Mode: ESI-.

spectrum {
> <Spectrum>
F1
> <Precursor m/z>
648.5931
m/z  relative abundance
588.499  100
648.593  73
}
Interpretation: Best ion formula, uncertain: C41H78NO4-. Much of the strong signal is not assigned to this ion. RT 36 s. Collision energy 30.

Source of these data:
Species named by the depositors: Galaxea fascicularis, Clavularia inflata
Instrument: ABI Sciex 6600 TripleTOF
Study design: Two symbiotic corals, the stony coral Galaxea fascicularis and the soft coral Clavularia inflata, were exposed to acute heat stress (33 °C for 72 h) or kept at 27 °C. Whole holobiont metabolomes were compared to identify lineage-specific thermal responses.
Treatment: control (27 °C)
Method: HILIC, negative mode
Time: 72 h
Material: whole coral holobiont
Sample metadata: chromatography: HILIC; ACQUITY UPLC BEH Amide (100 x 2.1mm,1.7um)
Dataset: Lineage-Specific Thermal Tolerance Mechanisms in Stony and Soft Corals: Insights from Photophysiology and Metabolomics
